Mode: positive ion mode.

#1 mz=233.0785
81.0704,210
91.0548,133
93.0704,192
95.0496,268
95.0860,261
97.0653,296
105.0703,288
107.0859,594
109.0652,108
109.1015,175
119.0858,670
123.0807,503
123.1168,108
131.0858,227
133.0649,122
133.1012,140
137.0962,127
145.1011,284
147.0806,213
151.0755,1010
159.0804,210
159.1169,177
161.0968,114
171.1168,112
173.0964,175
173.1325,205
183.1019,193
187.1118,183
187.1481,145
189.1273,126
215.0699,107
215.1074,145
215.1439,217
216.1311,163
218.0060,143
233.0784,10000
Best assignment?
Tentative composition C11H14NaO4+. Another ion of the same compound would help confirm this. Observed at 5.6 min.
Assigned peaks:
  m/z 81.0704 C6H9+
  m/z 91.0548 C7H7+
  m/z 93.0704 C7H9+
  m/z 95.0496 C6H7O+
  m/z 95.0860 C7H11+
  m/z 97.0653 C6H9O+
  m/z 105.0703 C8H9+
  m/z 107.0859 C8H11+
  m/z 109.0652 C7H9O+
  m/z 109.1015 C8H13+
  m/z 119.0858 C9H11+
  m/z 123.0807 C8H11O+
  m/z 131.0858 C10H11+
  m/z 133.0649 C9H9O+
  m/z 137.0962 C9H13O+
  m/z 147.0806 C10H11O+
  m/z 151.0755 C9H11O2+
  m/z 159.0804 C11H11O+
  m/z 233.0784 precursor

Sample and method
Species named by the depositors: Lingulodinium
Acquired on: Q Exactive
Method: positive mode
Material: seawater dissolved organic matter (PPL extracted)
Setting: coastal pier, red tide bloom
Project: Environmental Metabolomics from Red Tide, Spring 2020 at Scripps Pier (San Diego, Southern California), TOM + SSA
